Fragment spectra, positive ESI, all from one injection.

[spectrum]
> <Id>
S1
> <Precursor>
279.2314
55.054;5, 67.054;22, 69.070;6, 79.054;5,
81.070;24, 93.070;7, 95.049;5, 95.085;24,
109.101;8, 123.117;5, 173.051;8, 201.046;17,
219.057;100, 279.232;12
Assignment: Composition C18H31O2+; not identified further. Possibly formed in the source. Elutes at 6.0 min.

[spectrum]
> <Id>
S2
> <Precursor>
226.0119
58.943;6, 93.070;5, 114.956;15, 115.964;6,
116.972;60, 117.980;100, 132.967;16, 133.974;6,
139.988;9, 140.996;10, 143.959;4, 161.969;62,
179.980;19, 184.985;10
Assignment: Reads as inorganic or metal-containing ion. Elutes at 6.3 min.

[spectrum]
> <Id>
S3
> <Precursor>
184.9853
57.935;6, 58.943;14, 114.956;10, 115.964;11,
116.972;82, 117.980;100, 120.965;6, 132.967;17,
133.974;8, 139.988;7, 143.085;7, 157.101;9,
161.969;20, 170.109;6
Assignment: Reads as inorganic or metal-containing ion. Elutes at 5.9 min.

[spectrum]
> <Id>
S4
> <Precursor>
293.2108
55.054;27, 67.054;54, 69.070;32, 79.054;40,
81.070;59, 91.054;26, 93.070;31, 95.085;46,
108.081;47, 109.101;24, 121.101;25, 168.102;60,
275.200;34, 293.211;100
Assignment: Composition C18H29O3+; not identified further. Likely class: Fatty Acyls. Elutes at 6.1 min.
Peak formulas, by exact mass: 293.211 = precursor | 275.200 = C18H27O2+ (H2O lost) | 121.101 = C9H13+ | 109.101 = C8H13+ | 95.085 = C7H11+ | 93.070 = C7H9+ | 91.054 = C7H7+ | 81.070 = C6H9+ | 79.054 = C6H7+ | 69.070 = C5H9+ | 67.054 = C5H7+ | 55.054 = C4H7+

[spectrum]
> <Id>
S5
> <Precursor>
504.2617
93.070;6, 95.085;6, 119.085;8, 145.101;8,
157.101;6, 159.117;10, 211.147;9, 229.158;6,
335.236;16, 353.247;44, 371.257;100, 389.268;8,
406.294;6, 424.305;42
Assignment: Composition C24H42NO8S+; not identified further. Elutes at 6.1 min.

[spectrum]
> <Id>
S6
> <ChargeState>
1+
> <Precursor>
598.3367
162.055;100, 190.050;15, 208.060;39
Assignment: Ranked ion formulas (unconfirmed): C34H48NO8+ 0.84. Under C34H48NO8+: peaks explained: 208.060 C10H10NO4+, 190.050 C10H8NO3+, 162.055 C9H8NO2+. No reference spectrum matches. Elutes at 6.3 min.

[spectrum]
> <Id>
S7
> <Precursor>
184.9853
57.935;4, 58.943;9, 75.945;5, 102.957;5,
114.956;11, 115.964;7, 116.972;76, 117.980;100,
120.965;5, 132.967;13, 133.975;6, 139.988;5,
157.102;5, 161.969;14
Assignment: Reads as inorganic or metal-containing ion. Elutes at 6.3 min.

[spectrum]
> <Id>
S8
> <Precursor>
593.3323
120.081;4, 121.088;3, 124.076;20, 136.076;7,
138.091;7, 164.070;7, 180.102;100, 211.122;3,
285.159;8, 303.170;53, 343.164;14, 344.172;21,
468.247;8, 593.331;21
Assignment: Likely Urobilinogen, CCC1=C(C)C(Cc2[nH]c(Cc3[nH]c(CC4NC(=O)C(C)=C4CC)c(C)c3CCC(=O)O)c(CCC(=O)O)c2C)NC1=O (C33H44N4O6, [M+H]+). Likely class: Tetrapyrroles and derivatives. Elutes at 6.2 min.
Chance of each structure for C33H44N4O6 [M+H]+: Urobilinogen, CCC1=C(C)C(Cc2[nH]c(Cc3[nH]c(CC4NC(=O)C(C)=C4CC)c(C)c3CCC(=O)O)c(CCC(=O)O)c2C)NC1=O 71% | CCC1=C(C)C(Cc2[nH]c(Cc3[nH]c(CC4NC(=O)C(CC)=C4C)c(C)c3CCC(=O)O)c(CCC(=O)O)c2C)NC1=O 6% | something else 23%
Peak formulas, by exact mass: 593.331 = precursor | 468.247 = C26H34N3O5+ | 344.172 = C19H24N2O4+• | 343.164 = C19H23N2O4+ | 303.170 = C17H23N2O3+ | 285.159 = C17H21N2O2+ | 180.102 = C10H14NO2+ | 164.070 = C9H10NO2+ | 138.091 = C8H12NO+ | 136.076 = C8H10NO+ | 124.076 = C7H10NO+ | 120.081 = C8H10N+

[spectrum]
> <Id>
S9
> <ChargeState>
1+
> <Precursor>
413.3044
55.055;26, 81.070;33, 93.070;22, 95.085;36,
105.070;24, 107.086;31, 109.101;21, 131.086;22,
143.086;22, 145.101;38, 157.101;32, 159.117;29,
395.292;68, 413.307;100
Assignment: Likely formula C27H44O5 ([M+H-2H2O]+, ion C27H41O3+). Likely class: Steroids and steroid derivatives. Elutes at 6.3 min.
Peak formulas, by exact mass: 413.307 = precursor | 159.117 = C12H15+ | 157.101 = C12H13+ | 145.101 = C11H13+ | 143.086 = C11H11+ | 131.086 = C10H11+ | 109.101 = C8H13+ | 107.086 = C8H11+ | 105.070 = C8H9+ | 95.085 = C7H11+ | 93.070 = C7H9+ | 81.070 = C6H9+ | 55.055 = C4H7+

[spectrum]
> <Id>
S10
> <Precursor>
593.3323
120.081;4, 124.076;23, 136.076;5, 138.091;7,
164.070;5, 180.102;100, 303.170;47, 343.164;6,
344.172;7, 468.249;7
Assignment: Likely Urobilinogen, CCC1=C(C)C(Cc2[nH]c(Cc3[nH]c(CC4NC(=O)C(C)=C4CC)c(C)c3CCC(=O)O)c(CCC(=O)O)c2C)NC1=O (C33H44N4O6, [M+H]+). Likely class: Tetrapyrroles and derivatives. Elutes at 6.1 min.
Chance of each structure for C33H44N4O6 [M+H]+: Urobilinogen, CCC1=C(C)C(Cc2[nH]c(Cc3[nH]c(CC4NC(=O)C(C)=C4CC)c(C)c3CCC(=O)O)c(CCC(=O)O)c2C)NC1=O 71% | CCC1=C(C)C(Cc2[nH]c(Cc3[nH]c(CC4NC(=O)C(CC)=C4C)c(C)c3CCC(=O)O)c(CCC(=O)O)c2C)NC1=O 6% | something else 23%
Peak formulas, by exact mass: 468.249 = C26H34N3O5+ | 343.164 = C19H23N2O4+ | 303.170 = C17H23N2O3+ | 180.102 = C10H14NO2+ | 164.070 = C9H10NO2+ | 138.091 = C8H12NO+ | 136.076 = C8H10NO+ | 124.076 = C7H10NO+ | 120.081 = C8H10N+

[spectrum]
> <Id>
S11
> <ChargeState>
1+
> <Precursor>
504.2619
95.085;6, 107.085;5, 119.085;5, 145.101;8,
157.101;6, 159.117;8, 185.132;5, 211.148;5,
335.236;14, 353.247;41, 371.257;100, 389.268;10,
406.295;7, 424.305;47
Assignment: Composition C24H42NO8S+; not identified further. Elutes at 5.8 min.

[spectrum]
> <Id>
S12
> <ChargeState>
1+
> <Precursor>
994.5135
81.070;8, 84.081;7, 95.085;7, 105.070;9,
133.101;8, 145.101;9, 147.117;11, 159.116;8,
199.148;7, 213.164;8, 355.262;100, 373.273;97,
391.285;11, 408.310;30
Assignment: By mass alone: 159.116 C12H15+, 147.117 C11H15+, 145.101 C11H13+, 133.101 C10H13+, 105.070 C8H9+, 95.085 C7H11+, 84.081 C5H10N+, 81.070 C6H9+. No formula scored well. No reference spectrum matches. Elutes at 6.3 min.

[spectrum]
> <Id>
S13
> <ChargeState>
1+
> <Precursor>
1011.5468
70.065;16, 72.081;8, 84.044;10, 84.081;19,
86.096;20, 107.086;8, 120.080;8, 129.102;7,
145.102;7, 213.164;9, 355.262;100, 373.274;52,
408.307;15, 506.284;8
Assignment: By mass alone: 129.102 C6H13N2O+, 107.086 C8H11+, 86.096 C5H12N+, 84.081 C5H10N+, 84.044 C4H6NO+, 72.081 C4H10N+, 70.065 C4H8N+. No formula scored well. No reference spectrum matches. Elutes at 6.0 min.

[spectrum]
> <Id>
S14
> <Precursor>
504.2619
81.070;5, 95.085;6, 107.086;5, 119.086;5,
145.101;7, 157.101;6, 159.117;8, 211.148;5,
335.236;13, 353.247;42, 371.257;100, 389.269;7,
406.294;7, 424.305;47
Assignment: Composition C24H42NO8S+; not identified further. Elutes at 6.0 min.

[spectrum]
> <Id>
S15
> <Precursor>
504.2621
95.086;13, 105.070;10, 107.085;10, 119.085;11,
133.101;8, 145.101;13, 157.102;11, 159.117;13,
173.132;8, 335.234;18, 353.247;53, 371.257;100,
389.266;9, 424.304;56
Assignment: Composition C24H42NO8S+; not identified further. Elutes at 6.2 min.

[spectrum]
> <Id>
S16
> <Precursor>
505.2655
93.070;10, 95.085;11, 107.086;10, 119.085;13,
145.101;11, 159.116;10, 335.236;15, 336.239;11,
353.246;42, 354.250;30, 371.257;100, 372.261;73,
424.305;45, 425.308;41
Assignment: Composition C24H42NO8S+; not identified further. What was isolated is the M+1 isotope of that ion. Elutes at 5.9 min.

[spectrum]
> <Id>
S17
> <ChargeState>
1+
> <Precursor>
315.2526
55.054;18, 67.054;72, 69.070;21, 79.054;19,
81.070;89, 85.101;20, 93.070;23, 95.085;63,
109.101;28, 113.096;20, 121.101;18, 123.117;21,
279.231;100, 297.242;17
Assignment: Likely formula C18H34O4 ([M+H]+, ion C18H35O4+). Likely class: Fatty Acyls. Elutes at 5.8 min.
Peak formulas, by exact mass: 297.242 = C18H33O3+ (H2O lost) | 279.231 = C18H31O2+ (2 H2O lost) | 123.117 = C9H15+ | 121.101 = C9H13+ | 113.096 = C7H13O+ | 109.101 = C8H13+ | 95.085 = C7H11+ | 93.070 = C7H9+ | 85.101 = C6H13+ | 81.070 = C6H9+ | 79.054 = C6H7+ | 69.070 = C5H9+ | 67.054 = C5H7+ | 55.054 = C4H7+

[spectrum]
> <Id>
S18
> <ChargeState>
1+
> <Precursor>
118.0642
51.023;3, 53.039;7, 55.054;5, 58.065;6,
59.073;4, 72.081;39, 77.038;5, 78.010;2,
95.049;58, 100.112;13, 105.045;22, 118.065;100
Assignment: By mass alone: 77.038 C6H5+, 55.054 C4H7+, 53.039 C4H5+, 51.023 C4H3+. No formula scored well. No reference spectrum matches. Elutes at 6.2 min.

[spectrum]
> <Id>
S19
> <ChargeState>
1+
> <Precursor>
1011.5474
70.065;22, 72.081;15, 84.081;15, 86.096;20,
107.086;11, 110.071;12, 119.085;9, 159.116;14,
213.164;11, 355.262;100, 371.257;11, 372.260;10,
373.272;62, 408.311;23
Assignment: By mass alone: 159.116 C12H15+, 119.085 C9H11+, 110.071 C5H8N3+, 107.086 C8H11+, 86.096 C5H12N+, 84.081 C5H10N+, 72.081 C4H10N+, 70.065 C4H8N+. No formula scored well. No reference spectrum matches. Elutes at 5.9 min.

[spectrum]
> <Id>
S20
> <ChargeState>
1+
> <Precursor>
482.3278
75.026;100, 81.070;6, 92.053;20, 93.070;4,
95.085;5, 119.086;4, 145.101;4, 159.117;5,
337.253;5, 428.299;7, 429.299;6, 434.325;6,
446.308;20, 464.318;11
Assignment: Likely formula C27H47NO4S ([M+H]+, ion C27H48NO4S+). A better scan would help confirm this. Elutes at 6.0 min.
Chance of each structure for C27H47NO4S [M+H]+: CSCCNC(=O)CCC(C)C1CCC2C3C(O)CC4CC(O)CCC4(C)C3CC(O)C12C 29% | CSCCNC(=O)CCC(C)C1CCC2C3C(O)C(O)C4CC(O)CCC4(C)C3CCC12C 10% | something else 61%
Peak formulas, by exact mass: 464.318 = C27H46NO3S+ (H2O lost) | 446.308 = C27H44NO2S+ (2 H2O lost) | 434.325 = C26H44NO4+ (CH4S lost) | 428.299 = C27H42NOS+ (3 H2O lost) | 337.253 = C24H33O+ | 159.117 = C12H15+ | 145.101 = C11H13+ | 95.085 = C7H11+ | 92.053 = C3H10NS+ | 81.070 = C6H9+ | 75.026 = C3H7S+

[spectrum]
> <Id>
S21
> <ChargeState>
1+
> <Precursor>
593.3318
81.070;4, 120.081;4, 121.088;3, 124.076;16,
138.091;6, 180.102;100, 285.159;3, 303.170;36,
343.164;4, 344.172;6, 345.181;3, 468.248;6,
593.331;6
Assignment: Likely Urobilinogen, CCC1=C(C)C(Cc2[nH]c(Cc3[nH]c(CC4NC(=O)C(C)=C4CC)c(C)c3CCC(=O)O)c(CCC(=O)O)c2C)NC1=O (C33H44N4O6, [M+H]+). Elutes at 5.9 min.
Chance of each structure for C33H44N4O6 [M+H]+: Urobilinogen, CCC1=C(C)C(Cc2[nH]c(Cc3[nH]c(CC4NC(=O)C(C)=C4CC)c(C)c3CCC(=O)O)c(CCC(=O)O)c2C)NC1=O 71% | CCC1=C(C)C(Cc2[nH]c(Cc3[nH]c(CC4NC(=O)C(CC)=C4C)c(C)c3CCC(=O)O)c(CCC(=O)O)c2C)NC1=O 6% | something else 23%
Peak formulas, by exact mass: 593.331 = precursor | 468.248 = C26H34N3O5+ | 303.170 = C17H23N2O3+ | 180.102 = C10H14NO2+ | 138.091 = C8H12NO+ | 124.076 = C7H10NO+ | 120.081 = C8H10N+ | 81.070 = C6H9+

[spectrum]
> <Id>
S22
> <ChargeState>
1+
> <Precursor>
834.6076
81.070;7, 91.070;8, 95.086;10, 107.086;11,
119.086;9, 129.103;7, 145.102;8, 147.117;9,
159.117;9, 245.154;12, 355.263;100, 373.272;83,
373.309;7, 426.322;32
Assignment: [2M+NH4]+ of C24H40O5; best candidate, uncertain: cholic acid, CC(CCC(=O)O)C1CCC2C3C(O)CC4CC(O)CCC4(C)C3CC(O)C12C. Likely class: Steroids and steroid derivatives. This ion alone may not settle the call. Elutes at 6.2 min.
Peak formulas, by exact mass: 426.322 = C24H44NO5+ | 373.309 = C25H41O2+ | 373.272 = C24H37O3+ | 355.263 = C24H35O2+ | 245.154 = C16H21O2+ | 159.117 = C12H15+ | 147.117 = C11H15+ | 145.102 = C11H13+ | 119.086 = C9H11+ | 107.086 = C8H11+ | 95.086 = C7H11+ | 81.070 = C6H9+

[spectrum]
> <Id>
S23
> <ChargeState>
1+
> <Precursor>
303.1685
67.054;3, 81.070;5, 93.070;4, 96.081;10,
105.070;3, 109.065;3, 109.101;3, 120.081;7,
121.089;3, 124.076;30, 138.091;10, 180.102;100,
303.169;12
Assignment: Tentative composition C17H23N2O3+. Elutes at 6.2 min.
Peak formulas, by exact mass: 303.169 = precursor | 180.102 = C10H14NO2+ | 138.091 = C8H12NO+ | 124.076 = C7H10NO+ | 120.081 = C8H10N+ | 96.081 = C6H10N+ | 93.070 = C7H9+ | 81.070 = C6H9+

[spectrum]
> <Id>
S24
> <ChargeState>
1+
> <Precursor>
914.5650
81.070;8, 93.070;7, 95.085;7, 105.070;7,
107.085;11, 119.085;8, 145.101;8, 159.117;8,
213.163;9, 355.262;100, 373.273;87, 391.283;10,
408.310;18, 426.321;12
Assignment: By mass alone: 159.117 C12H15+, 145.101 C11H13+, 119.085 C9H11+, 107.085 C8H11+, 105.070 C8H9+, 95.085 C7H11+, 93.070 C7H9+, 81.070 C6H9+. No formula scored well. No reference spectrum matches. Elutes at 6.2 min.

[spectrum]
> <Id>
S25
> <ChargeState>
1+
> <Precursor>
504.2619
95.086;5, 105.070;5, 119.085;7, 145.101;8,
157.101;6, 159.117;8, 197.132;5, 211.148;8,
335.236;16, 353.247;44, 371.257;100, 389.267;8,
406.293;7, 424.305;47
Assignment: Composition C24H42NO8S+; not identified further. Elutes at 5.8 min.

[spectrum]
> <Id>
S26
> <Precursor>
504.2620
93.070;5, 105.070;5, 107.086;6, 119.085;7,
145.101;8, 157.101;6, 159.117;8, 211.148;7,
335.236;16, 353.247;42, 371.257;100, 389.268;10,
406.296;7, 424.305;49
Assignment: Composition C24H42NO8S+; not identified further. Elutes at 5.9 min.

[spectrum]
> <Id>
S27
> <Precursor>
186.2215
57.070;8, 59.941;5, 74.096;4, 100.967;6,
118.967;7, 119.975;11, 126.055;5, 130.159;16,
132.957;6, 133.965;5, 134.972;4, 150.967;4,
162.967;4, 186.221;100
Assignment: Composition C12H28N+; not identified further. Elutes at 6.3 min.

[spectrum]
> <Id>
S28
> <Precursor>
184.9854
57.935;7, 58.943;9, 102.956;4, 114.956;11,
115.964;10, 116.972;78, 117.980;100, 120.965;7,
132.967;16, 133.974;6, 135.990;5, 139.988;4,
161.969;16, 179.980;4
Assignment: Reads as inorganic or metal-containing ion. Elutes at 6.3 min.

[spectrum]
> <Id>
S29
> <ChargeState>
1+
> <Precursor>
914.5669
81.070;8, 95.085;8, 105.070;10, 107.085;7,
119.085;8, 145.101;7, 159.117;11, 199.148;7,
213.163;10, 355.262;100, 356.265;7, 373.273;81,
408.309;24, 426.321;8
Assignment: By mass alone: 159.117 C12H15+, 145.101 C11H13+, 119.085 C9H11+, 107.085 C8H11+, 105.070 C8H9+, 95.085 C7H11+, 81.070 C6H9+. No formula scored well. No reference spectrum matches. Elutes at 5.9 min.

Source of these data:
Organism or sample type: Mus musculus
Acquired on: Q Exactive
Preparation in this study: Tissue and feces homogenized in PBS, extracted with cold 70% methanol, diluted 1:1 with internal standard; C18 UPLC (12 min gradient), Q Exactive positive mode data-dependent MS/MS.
Material: cecum
Extract: 70% methanol
Data set: BAAT knockout mouse metabolome
Tags: Mouse, bile acid, BAAT
